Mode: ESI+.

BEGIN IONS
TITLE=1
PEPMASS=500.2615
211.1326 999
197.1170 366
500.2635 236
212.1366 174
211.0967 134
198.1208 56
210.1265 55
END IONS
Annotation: Best ion formula, uncertain: C31H35N2O4+. The selected precursor is its M+1 isotope peak. Retention 4.7 min.

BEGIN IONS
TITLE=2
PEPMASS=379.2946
344.2584 999 C22H34NO2+ loss of H2O + NH3
361.2828 560
245.1889 507 C17H25O+
147.0806 502 C10H11O+
273.1852 407
163.0747 385 C10H11O2+
175.1120 261 C12H15O+
255.1752 237
227.1777 234
151.0741 232
185.0957 207 C13H13O+
175.0742 206 C11H11O2+
171.1160 186 C13H15+
143.0843 185
199.1115 176 C14H15O+
203.1043 157
105.0730 152
302.2141 149
END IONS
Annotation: Best ion formula, uncertain: C22H39N2O3+. Retention 4.8 min.

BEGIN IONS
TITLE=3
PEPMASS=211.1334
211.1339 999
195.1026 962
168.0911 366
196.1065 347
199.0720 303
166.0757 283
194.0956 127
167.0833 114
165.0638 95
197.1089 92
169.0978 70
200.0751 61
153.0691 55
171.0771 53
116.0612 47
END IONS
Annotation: Best ion formula, uncertain: C12H19O3+. Possibly formed in the source. Retention 4.8 min.

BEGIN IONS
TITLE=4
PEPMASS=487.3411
197.1190 999
175.1476 259 C13H19+
145.1004 221 C11H13+
173.1320 215 C13H17+
213.1625 191 C16H21+
451.3197 179 C30H43O3+ loss of 2 H2O
199.1481 157 C15H19+
143.0858 151 C11H11+
187.1473 149 C14H19+
196.1131 148
159.1173 139 C12H15+
221.1507 138
185.1323 121 C14H17+
119.0832 119
161.1301 115
157.1033 108
469.3297 107 C30H45O4+ loss of H2O
147.1147 99
END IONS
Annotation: Composition C30H47O5+; not identified further. Retention 4.8 min.

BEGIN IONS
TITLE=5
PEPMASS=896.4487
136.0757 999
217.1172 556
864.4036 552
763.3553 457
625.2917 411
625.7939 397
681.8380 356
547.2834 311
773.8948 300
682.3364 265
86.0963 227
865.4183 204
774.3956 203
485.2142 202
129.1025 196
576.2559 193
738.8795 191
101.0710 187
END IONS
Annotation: Low-mass fragments fit 136.0757 C8H10NO+, 129.1025 C6H13N2O+, 101.0710 C4H9N2O+, 86.0963 C5H12N+. Possible markers: 136.0757 (tyrosine immonium), 86.0963 (leucine or isoleucine immonium). No confident formula. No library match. Retention 4.9 min.

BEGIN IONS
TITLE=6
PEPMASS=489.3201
197.1168 999 C11H17O3+
173.1320 581 C13H17+
187.1487 467 C14H19+
189.1270 430 C13H17O+
201.1616 363
159.1171 356 C12H15+
175.1470 293 C13H19+
133.1000 291 C10H13+
119.0864 258
245.1536 255 C16H21O2+
198.1199 247
183.1004 246 C10H15O3+
145.1022 213
193.1576 205 C13H21O+
185.1297 196
199.1481 195 C15H19+
147.1163 183 C11H15+
407.2999 175
END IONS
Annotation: Best ion formula, uncertain: C29H45O6+. Retention 4.9 min.
Structure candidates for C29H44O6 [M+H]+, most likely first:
CC1(C)CCC2(C(=O)O)CCC3=C(CCC4C3(C)CCC3C4(C)CC(O)C(O)C3(C)C(=O)O)C2C1 0.15
something else 0.85

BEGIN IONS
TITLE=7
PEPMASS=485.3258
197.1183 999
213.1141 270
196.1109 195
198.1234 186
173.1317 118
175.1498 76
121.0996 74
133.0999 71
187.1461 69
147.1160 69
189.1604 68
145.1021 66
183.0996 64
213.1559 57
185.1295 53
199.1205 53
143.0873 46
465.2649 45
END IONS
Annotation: Composition C30H45O5+; not identified further. A better scan would help confirm this. Retention 5.0 min.

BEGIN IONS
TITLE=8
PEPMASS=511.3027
225.1125 999 C12H17O4+
183.1024 313
224.1066 205
184.0862 128 C11H13NaO+•
511.2993 64 C29H44NaO6+ precursor
182.0958 42
END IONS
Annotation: Best ion formula, uncertain: C29H44NaO6+. A better scan would help confirm this. Retention 5.0 min.

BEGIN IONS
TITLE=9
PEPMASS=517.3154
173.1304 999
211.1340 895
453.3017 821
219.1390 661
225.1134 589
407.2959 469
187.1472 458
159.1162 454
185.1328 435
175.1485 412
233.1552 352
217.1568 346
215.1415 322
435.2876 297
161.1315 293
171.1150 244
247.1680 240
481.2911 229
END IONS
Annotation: Composition C30H45O7+; not identified further. A better scan would help confirm this. Retention 5.1 min.

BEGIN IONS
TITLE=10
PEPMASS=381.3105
346.2726 999 C22H36NO2+ loss of H2O + NH3
363.2988 567 C22H39N2O2+ loss of H2O
163.0730 383
275.2004 339
347.2763 328
151.0743 304 C9H11O2+
165.0889 292
247.2037 257
292.2266 248 C18H30NO2+ loss of C4H11NO
147.0791 146
149.0947 135
123.0449 129 C7H7O2+
137.0603 114 C8H9O2+
121.0998 108
196.1670 108
145.1041 106
215.1452 103
293.2297 96
END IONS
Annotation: Composition C22H41N2O3+; not identified further. A better scan would help confirm this. Retention 5.1 min.

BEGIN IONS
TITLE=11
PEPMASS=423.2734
405.2622 999 C24H37O5+ loss of H2O
341.2472 832 C23H33O2+ loss of CH6O4
323.2382 653
145.1022 622
199.1449 453
147.1162 428 C11H15+
305.2261 424 C23H29+
195.1398 381
351.2336 367
163.1112 336 C11H15O+
93.0704 322 C7H9+
369.2414 312 C24H33O3+ loss of 3 H2O
133.1015 305 C10H13+
185.1327 295 C14H17+
201.1617 294
159.1157 288 C12H15+
333.2183 231
157.1001 224 C12H13+
END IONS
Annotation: C24H39O6+; most likely C24H38O6 as [M+H]+. No structure assigned. Retention 5.1 min.

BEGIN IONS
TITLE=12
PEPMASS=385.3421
350.3056 999 C22H40NO2+ loss of H2O + NH3
367.3277 200
368.3289 149
351.3126 141
147.1136 110
213.1604 109 C11H21N2O2+
121.1066 105
159.1338 94
118.0872 88
124.0412 86
207.1164 86
341.2224 85
303.8283 83
125.0873 82
152.1447 81
206.1541 77 C13H20NO+
244.2292 77
383.2651 76
END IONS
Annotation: Best ion formula, uncertain: C22H45N2O3+. Retention 5.1 min.

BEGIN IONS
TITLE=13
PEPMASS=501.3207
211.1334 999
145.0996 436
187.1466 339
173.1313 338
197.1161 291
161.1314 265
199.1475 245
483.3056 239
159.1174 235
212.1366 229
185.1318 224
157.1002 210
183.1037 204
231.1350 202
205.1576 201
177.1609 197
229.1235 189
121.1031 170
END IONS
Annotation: Composition C30H45O6+; not identified further. Retention 5.2 min.

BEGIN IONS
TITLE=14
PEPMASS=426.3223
355.2628 999 C24H35O2+ loss of H9NO3
356.2680 234
213.1639 224 C16H21+
254.2006 146
373.2751 122
159.1197 113
119.0862 91 C9H11+
209.1316 91 C16H17+
145.0998 90
183.1033 89
245.1525 85
211.1443 83
247.1664 74
185.1292 70
161.1281 68
209.1555 68
207.1392 67
241.1973 66
END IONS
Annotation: [M+NH4]+ of C24H40O5; a weak lead is cholic acid, CC(CCC(=O)O)C1CCC2C3C(O)CC4CC(O)CCC4(C)C3CC(O)C12C or something close to it. Class: Steroids and steroid derivatives. A better scan would help confirm this. Retention 5.2 min.
Structure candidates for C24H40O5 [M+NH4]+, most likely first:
cholic acid, CC(CCC(=O)O)C1CCC2C3C(O)CC4CC(O)CCC4(C)C3CC(O)C12C 0.10
1beta,3alpha,7alpha-Trihydroxy-5beta-cholan-24-oic Acid, CC(CCC(=O)O)C1CCC2C3C(O)CC4CC(O)CC(O)C4(C)C3CCC12C 0.05
avicholic acid, CC(CCC(=O)O)C1C(O)CC2C3C(O)CC4CC(O)CCC4(C)C3CCC21C 0.03
something else 0.82

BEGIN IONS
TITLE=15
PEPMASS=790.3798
387.1801 999 C22H27O6+
105.0703 810 C8H9+
121.0648 584 C8H9O+
267.1230 443 C14H19O5+
409.1621 281
388.1842 258
147.0646 221 C6H11O4+
129.0542 122 C6H9O3+
106.0741 95
268.1246 83
122.0676 58
389.1857 43
END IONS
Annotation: Best ion formula, uncertain: C44H56NO12+. Another ion of the same compound would help confirm this. Retention 5.3 min.

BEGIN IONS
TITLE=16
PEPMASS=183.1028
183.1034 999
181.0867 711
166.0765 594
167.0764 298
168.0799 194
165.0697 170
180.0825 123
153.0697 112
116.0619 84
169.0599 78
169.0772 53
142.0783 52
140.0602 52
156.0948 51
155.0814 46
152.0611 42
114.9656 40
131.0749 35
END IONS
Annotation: Mass differences fit NH3 to 166.0765. No confident formula. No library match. Retention 5.3 min.

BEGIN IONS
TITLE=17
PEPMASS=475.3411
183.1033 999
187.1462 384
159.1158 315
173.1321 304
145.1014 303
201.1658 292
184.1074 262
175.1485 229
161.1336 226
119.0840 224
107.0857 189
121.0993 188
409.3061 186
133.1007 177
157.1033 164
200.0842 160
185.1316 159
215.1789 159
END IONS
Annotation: Composition C29H47O5+; not identified further. A better scan would help confirm this. Retention 5.3 min.

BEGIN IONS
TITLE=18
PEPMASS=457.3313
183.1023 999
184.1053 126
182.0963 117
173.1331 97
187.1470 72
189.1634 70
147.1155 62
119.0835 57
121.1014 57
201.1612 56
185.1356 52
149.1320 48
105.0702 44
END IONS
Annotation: Composition C29H45O4+; not identified further. A better scan would help confirm this. Retention 5.4 min.

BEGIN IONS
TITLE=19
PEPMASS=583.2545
211.1329 999 C12H19O3+
210.1277 615 C15H16N+
583.2549 590 C33H35N4O6+ precursor
402.1823 204
280.1438 193 C17H18N3O+
262.0428 182
304.1111 136 C23H14N+
197.0917 117 C9H13N2O3+
403.1765 99 C23H23N4O3+
343.1341 86
488.2691 79
558.0193 77
195.1049 74
555.2477 72
251.1168 72 C16H15N2O+
510.2196 63
450.2755 61
319.1293 59 C16H19N2O5+
END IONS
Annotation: Best ion formula, uncertain: C33H35N4O6+. Class: Tetrapyrroles and derivatives. Retention 5.4 min.
Structure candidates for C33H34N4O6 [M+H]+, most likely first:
C=Cc1c(C=C2NC(=O)C(CCC(=O)O)=C2C)[nH]c(C=c2[nH]c(=CC3=NC(=O)C(CCC(=O)O)=C3C)c(C)c2C=C)c1C 0.20
C=CC1=C(C)C(C=c2[nH]c(=Cc3[nH]c(C=C4NC(=O)C(C)=C4CCC(=O)O)c(CCC(=O)O)c3C)c(C)c2C=C)=NC1=O 0.04
something else 0.76

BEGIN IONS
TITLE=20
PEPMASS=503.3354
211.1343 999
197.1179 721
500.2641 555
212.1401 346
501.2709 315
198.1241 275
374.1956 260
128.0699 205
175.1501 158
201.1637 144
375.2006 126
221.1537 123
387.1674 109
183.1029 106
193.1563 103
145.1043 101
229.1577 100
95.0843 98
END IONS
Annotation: Best ion formula, uncertain: C30H47O6+. A better scan would help confirm this. Retention 5.5 min.

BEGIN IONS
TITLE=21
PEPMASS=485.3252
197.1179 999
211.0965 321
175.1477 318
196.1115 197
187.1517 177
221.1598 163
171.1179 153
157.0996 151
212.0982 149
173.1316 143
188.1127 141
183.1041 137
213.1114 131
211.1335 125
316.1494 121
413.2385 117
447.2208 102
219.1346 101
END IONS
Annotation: Composition C30H45O5+; not identified further. Retention 5.5 min.

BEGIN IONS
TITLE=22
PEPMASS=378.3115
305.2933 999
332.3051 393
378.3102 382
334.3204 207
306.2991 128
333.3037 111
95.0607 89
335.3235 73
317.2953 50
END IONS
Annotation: C22H40N3O2+; most likely C22H39N3O2 as [M+H]+. No structure assigned. Retention 5.5 min.

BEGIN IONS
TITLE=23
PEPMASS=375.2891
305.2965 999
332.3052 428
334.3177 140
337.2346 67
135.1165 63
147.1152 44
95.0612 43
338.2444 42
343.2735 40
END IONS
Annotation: Composition C24H39O3+; not identified further. A better scan would help confirm this. Much of the strong signal is not assigned to this ion. Retention 5.5 min.

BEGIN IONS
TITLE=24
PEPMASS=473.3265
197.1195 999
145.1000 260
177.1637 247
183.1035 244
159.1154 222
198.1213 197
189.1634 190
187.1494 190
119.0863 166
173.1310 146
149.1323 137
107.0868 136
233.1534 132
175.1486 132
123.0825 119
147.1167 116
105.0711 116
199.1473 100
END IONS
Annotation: Composition C29H45O5+; not identified further. A better scan would help confirm this. Retention 5.6 min.

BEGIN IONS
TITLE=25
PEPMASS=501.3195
227.1284 999 C12H19O4+
212.1046 267 C11H16O4+•
228.1318 182
226.1227 91
274.1428 50
197.1183 50
213.1080 45
149.0954 42 C10H13O+
211.0997 40
175.1495 40
END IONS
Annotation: Composition C30H45O6+; not identified further. A better scan would help confirm this. Retention 5.6 min.

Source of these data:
Organism: Mus musculus
Instrument: impact
Extract: methanol-water (1:1)
Health: healthy
Material: caecum tissue
Method: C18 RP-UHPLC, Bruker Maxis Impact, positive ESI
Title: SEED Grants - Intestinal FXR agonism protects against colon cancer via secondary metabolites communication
